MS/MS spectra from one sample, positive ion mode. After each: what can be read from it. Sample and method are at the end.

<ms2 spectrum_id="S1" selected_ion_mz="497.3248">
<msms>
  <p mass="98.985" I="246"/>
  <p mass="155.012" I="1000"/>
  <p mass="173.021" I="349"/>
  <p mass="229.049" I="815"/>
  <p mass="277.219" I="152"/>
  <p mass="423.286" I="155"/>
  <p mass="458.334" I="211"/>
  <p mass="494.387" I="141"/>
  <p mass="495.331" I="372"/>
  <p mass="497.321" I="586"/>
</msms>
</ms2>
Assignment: A weak lead: LPG O-18:1, C24H49O8P, [M+H]+. RT 9.3 min.

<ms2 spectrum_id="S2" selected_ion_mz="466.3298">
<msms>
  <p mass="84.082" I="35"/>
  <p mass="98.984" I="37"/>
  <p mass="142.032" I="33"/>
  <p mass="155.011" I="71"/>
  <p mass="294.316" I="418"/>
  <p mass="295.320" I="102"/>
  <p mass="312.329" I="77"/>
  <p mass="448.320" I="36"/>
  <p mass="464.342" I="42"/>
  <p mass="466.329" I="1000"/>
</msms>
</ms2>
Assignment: A weak lead: LPE O-18:1, C23H48NO6P, [M+H]+. RT 8.6 min.
Fragment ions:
  466.329: precursor
  448.320: C23H47NO5P+
  312.329: C20H42NO+
  294.316: C20H40N+
  155.011: C3H8O5P+
  98.984: H4O4P+
  84.082: C5H10N+

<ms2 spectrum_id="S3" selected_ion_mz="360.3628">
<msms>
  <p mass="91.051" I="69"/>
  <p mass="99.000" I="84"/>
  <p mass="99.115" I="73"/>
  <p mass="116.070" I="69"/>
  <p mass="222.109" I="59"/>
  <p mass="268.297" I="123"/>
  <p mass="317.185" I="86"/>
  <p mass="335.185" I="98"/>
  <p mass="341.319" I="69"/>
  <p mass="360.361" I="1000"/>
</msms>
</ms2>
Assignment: Best ion formula, uncertain: C25H46N+. RT 9.2 min.

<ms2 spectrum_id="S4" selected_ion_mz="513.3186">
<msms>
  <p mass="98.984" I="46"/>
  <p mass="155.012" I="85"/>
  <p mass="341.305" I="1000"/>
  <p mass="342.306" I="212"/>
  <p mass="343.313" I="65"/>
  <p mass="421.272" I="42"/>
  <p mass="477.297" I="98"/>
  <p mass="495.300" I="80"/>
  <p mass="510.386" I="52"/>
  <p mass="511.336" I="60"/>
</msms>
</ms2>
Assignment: Probably LPG 18:0, C24H49O9P, as [M+H]+. RT 8.9 min.
Fragment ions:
  477.297: C24H46O7P+
  421.272: C21H42O6P+
  341.305: C21H41O3+
  98.984: H4O4P+

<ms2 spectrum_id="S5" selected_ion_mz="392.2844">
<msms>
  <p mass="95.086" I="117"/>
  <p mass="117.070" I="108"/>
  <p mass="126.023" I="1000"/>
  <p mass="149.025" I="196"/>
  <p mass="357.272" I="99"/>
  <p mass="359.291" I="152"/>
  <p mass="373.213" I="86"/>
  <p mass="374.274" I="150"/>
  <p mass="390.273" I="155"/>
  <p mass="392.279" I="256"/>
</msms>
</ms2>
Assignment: [M+H]+ of C20H41NO4S; a weak lead is Tau-C18:0, CCCCCCCCCCCCCCCCCC(=O)NCCS(=O)(=O)O or something close to it. RT 9.0 min.
Fragment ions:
  374.274: C20H40NO3S+
  149.025: C5H9O3S+
  126.023: C2H8NO3S+
  117.070: C9H9+
  95.086: C7H11+
Possible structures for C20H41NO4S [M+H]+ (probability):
  Tau-C18:0, CCCCCCCCCCCCCCCCCC(=O)NCCS(=O)(=O)O (60%)
  not listed (40%)

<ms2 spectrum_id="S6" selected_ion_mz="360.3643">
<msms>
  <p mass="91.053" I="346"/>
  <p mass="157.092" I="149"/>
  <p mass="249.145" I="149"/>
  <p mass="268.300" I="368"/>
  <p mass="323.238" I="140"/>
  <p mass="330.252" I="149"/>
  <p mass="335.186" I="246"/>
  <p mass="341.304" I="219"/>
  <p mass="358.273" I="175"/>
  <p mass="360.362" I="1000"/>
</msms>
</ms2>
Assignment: [M]+ of C25H46N; a weak lead is Cetalkonium, CCCCCCCCCCCCCCCC[N+](C)(C)Cc1ccccc1 or something close to it. Much of the strong signal is not assigned to this ion. RT 9.3 min.

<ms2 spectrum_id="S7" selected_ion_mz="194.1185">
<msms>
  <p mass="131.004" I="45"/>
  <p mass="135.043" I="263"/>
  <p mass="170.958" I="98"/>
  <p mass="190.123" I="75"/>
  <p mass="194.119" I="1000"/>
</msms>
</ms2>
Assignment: Best ion formula, uncertain: C11H16NO2+. RT 8.8 min.
Fragment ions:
  194.119: precursor
  135.043: C8H7O2+

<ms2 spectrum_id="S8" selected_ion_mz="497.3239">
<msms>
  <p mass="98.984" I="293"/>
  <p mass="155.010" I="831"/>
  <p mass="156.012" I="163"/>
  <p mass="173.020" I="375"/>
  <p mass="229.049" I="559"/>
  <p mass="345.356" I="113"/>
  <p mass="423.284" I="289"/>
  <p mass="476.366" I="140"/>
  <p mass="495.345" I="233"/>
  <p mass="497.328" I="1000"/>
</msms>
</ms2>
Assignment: A weak lead: LPG O-18:1, C24H49O8P, [M+H]+. A better scan would help confirm this. RT 9.3 min.
Fragment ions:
  497.328: precursor
  423.284: C21H44O6P+
  173.020: C3H10O6P+
  155.010: C3H8O5P+
  98.984: H4O4P+

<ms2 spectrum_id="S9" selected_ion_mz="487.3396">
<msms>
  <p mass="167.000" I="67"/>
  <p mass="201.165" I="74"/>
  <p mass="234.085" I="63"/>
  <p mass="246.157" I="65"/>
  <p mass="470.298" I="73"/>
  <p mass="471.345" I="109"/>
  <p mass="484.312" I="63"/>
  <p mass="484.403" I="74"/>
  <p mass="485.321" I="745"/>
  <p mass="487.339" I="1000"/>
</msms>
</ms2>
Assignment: Not annotated. RT 9.2 min.

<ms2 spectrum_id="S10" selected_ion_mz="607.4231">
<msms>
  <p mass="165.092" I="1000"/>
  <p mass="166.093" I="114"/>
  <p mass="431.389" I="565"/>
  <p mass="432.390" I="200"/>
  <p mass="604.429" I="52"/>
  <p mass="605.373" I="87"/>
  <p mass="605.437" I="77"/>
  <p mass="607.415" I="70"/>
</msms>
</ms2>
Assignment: Best ion formula, uncertain: C35H59O8+. A better scan would help confirm this. RT 9.3 min.
Fragment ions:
  607.415: precursor
  431.389: C29H51O2+
  165.092: C10H13O2+

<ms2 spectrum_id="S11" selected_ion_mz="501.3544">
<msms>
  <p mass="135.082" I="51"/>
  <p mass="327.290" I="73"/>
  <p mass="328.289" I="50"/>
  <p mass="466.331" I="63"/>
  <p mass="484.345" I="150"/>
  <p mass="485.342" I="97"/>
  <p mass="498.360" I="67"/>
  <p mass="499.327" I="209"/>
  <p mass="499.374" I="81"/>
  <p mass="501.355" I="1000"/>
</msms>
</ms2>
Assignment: Best ion formula, uncertain: C29H50NaO5+. Another ion of the same compound would help confirm this. RT 8.8 min.

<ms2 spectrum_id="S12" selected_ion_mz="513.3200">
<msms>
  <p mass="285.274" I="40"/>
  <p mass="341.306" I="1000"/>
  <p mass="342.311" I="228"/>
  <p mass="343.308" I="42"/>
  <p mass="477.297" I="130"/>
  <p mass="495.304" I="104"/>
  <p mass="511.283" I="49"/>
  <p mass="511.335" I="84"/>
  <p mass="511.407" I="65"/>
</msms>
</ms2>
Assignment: Probably LPG 18:0, C24H49O9P, as [M+H]+. RT 9.0 min.
Fragment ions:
  495.304: C24H48O8P+
  477.297: C24H46O7P+
  341.306: C21H41O3+

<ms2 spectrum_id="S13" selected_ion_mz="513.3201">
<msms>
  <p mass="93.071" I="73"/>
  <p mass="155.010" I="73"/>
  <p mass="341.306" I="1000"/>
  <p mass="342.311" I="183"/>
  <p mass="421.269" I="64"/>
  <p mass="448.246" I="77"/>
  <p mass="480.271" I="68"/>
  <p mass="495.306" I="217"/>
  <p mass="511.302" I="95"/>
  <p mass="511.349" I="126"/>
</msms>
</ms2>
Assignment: A weak lead: LPG 18:0, C24H49O9P, [M+H]+. RT 9.0 min.
Fragment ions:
  495.306: C24H48O8P+
  421.269: C21H42O6P+
  341.306: C21H41O3+
  155.010: C3H8O5P+
  93.071: C7H9+

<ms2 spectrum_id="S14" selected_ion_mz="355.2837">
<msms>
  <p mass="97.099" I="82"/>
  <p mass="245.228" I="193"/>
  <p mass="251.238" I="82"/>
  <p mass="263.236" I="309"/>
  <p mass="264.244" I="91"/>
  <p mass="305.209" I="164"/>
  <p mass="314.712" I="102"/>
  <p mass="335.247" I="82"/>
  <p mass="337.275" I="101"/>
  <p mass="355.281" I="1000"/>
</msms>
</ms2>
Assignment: A weak lead: MG 18:2, C21H38O4, [M+H]+. RT 9.1 min.

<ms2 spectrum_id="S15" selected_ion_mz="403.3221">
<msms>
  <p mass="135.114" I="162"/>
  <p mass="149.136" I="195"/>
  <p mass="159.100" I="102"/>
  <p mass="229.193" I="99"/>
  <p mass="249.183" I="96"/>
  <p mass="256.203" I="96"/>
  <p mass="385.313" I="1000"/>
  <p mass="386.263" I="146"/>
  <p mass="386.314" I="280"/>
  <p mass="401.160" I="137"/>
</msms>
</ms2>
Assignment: Best ion formula, uncertain: C26H43O3+. RT 8.6 min.

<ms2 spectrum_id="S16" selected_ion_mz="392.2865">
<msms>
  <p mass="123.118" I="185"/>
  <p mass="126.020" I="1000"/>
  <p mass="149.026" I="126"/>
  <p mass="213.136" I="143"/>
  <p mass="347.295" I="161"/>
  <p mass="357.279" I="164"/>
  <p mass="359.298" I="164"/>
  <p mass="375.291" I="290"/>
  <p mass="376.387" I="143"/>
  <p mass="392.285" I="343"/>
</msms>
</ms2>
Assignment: The ion is C20H42NO4S+. A better scan would help confirm this. Much of the strong signal is not assigned to this ion. RT 9.1 min.

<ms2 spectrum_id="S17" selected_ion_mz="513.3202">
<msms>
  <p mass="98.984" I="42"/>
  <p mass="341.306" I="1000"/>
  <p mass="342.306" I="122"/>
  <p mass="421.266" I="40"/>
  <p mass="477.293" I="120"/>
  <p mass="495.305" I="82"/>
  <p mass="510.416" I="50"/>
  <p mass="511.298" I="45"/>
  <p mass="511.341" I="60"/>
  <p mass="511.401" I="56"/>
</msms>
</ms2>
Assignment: A weak lead: LPG 18:0, C24H49O9P, [M+H]+. RT 8.9 min.
Fragment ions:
  495.305: C24H48O8P+
  341.306: C21H41O3+
  98.984: H4O4P+

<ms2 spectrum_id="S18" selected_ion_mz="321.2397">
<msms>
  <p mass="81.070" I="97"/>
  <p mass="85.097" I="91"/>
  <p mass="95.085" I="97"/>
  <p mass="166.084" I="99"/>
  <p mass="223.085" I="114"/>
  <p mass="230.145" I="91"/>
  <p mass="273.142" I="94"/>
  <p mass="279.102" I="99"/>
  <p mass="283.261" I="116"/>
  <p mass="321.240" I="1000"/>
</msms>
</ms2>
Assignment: The ion is C18H34NaO3+. Another ion of the same compound would help confirm this. RT 8.6 min.

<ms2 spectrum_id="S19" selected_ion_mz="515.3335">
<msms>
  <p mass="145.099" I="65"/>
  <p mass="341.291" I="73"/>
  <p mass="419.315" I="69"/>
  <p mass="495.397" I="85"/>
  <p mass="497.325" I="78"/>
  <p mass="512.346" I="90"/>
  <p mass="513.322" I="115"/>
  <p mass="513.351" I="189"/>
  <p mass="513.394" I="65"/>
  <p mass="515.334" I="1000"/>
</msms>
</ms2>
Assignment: Precursor loses H2O to 497.325. RT 8.8 min.

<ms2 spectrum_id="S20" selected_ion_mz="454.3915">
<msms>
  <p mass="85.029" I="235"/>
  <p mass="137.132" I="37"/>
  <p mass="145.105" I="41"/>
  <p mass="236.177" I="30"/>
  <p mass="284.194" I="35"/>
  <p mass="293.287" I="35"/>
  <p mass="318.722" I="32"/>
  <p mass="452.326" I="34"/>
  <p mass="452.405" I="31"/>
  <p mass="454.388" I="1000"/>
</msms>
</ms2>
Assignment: The ion is C27H52NO4+. A better scan would help confirm this. RT 9.1 min.
Fragment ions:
  454.388: precursor
  293.287: C20H37O+
  137.132: C10H17+
  85.029: C4H5O2+

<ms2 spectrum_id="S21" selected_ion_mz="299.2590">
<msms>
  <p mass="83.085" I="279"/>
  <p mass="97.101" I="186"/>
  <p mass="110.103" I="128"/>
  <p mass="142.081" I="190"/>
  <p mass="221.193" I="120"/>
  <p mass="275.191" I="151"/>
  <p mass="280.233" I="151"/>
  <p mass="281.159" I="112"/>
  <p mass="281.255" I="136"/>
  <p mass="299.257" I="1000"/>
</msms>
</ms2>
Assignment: Best ion formula, uncertain: C18H35O3+. RT 8.6 min.

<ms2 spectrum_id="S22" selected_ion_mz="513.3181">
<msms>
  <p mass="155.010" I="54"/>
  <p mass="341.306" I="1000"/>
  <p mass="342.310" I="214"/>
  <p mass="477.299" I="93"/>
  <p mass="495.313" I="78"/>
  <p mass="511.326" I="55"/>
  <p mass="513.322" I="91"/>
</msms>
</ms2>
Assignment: Probably LPG 18:0, C24H49O9P, as [M+H]+. RT 8.9 min.
Fragment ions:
  513.322: precursor
  495.313: C24H48O8P+
  477.299: C24H46O7P+
  341.306: C21H41O3+
  155.010: C3H8O5P+

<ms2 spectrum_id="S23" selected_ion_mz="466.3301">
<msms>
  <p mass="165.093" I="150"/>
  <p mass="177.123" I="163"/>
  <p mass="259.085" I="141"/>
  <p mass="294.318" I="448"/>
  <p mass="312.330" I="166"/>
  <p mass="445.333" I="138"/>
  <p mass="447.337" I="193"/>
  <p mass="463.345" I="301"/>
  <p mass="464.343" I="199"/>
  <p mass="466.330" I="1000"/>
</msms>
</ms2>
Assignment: The ion is C23H49NO6P+. A better scan would help confirm this. RT 8.8 min.

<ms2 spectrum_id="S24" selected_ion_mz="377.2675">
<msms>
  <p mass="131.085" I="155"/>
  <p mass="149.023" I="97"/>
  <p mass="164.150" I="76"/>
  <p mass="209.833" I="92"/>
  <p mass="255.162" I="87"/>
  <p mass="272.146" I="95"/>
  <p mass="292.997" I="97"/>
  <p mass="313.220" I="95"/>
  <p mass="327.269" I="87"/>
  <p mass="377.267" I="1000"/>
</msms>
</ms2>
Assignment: Best ion formula, uncertain: C23H37O4+. A better scan would help confirm this. RT 9.1 min.

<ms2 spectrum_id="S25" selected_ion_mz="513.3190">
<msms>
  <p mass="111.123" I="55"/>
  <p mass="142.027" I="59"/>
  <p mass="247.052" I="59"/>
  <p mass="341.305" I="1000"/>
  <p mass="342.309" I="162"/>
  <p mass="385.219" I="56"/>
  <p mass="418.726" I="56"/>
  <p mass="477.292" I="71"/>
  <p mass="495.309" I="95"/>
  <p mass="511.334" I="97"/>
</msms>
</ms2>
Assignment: Probably LPG 18:0, C24H49O9P, as [M+H]+. RT 9.0 min.
Fragment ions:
  495.309: C24H48O8P+
  341.305: C21H41O3+

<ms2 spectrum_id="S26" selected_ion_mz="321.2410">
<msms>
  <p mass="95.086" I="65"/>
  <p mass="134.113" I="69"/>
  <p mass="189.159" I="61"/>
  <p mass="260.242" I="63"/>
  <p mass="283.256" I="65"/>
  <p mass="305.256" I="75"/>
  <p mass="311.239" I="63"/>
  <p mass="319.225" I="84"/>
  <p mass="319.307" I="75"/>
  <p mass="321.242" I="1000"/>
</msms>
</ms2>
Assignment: Best ion formula, uncertain: C20H33O3+. A better scan would help confirm this. RT 8.6 min.

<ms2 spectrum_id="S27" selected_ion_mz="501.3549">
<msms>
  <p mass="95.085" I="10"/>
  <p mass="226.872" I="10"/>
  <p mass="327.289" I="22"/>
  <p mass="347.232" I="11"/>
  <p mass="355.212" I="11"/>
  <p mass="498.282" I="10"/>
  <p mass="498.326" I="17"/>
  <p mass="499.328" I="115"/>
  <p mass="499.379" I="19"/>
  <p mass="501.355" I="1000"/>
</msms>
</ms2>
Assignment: Best ion formula, uncertain: C29H50NaO5+. Another ion of the same compound would help confirm this. RT 8.7 min.

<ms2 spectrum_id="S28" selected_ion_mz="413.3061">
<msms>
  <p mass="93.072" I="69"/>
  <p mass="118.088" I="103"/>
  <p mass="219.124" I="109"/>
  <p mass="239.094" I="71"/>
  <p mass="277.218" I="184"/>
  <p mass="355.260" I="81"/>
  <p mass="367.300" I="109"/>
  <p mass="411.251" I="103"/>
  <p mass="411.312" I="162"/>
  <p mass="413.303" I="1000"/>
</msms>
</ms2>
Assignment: Best ion formula, uncertain: C27H41O3+. RT 9.0 min.

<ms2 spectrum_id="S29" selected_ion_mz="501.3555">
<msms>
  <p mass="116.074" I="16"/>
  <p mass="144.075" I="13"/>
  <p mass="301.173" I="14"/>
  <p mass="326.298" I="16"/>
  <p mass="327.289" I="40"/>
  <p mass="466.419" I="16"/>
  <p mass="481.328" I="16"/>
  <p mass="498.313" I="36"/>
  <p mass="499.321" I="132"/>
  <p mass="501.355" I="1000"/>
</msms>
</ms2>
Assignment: Best ion formula, uncertain: C29H50NaO5+. Another ion of the same compound would help confirm this. RT 8.7 min.

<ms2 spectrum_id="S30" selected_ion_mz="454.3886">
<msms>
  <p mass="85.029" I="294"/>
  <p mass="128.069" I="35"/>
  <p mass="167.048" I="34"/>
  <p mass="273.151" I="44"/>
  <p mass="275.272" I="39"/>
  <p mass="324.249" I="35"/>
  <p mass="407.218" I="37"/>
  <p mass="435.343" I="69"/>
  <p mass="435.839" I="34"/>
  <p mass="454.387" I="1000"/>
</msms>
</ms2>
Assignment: The ion is C27H52NO4+. A better scan would help confirm this. RT 9.1 min.

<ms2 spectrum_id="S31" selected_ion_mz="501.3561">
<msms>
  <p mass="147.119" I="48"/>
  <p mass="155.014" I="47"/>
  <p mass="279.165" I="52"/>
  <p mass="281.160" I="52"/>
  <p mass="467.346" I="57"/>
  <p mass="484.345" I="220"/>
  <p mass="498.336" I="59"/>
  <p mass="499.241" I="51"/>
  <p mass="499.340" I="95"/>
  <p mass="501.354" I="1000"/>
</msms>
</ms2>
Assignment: Best ion formula, uncertain: C29H50NaO5+. Another ion of the same compound would help confirm this. RT 8.8 min.

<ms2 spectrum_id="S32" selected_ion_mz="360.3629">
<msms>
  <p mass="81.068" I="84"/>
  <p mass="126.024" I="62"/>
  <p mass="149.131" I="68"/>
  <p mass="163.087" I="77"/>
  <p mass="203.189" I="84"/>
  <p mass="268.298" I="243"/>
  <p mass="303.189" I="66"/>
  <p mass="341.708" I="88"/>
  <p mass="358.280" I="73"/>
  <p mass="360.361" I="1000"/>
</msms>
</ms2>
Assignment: [M]+ of C25H46N; a weak lead is Cetalkonium, CCCCCCCCCCCCCCCC[N+](C)(C)Cc1ccccc1 or something close to it. RT 9.3 min.

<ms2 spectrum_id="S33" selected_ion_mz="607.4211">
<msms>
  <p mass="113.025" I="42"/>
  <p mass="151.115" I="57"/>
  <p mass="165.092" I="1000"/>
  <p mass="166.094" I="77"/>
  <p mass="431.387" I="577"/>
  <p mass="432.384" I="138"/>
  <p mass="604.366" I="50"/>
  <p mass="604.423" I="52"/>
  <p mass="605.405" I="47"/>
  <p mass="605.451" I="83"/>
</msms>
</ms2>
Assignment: Ion C35H59O8+, likely [M+H]+ of C35H58O8; structure open. RT 9.3 min.
Fragment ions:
  431.387: C29H51O2+
  165.092: C10H13O2+
  113.025: C5H5O3+
Possible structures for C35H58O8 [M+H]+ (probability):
  Cc1c(C)c2c(c(C)c1OC1OC(C(=O)O)C(O)C(O)C1O)CCC(C)(CCCC(C)CCCC(C)CCCC(C)C)O2 (in silico) (20%)
  not listed (80%)

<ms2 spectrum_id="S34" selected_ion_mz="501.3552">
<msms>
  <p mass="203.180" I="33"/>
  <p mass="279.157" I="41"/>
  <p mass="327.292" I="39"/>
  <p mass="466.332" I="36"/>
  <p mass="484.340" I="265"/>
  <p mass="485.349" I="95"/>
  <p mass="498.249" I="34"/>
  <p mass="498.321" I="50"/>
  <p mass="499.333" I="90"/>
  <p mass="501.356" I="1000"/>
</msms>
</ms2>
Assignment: Best ion formula, uncertain: C29H50NaO5+. Another ion of the same compound would help confirm this. RT 8.8 min.

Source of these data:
Source: Mus musculus
MS platform: maXis
Preparation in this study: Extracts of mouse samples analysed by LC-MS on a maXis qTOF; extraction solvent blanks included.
Model: STAM
Genotype: Cd8a knockout
Title: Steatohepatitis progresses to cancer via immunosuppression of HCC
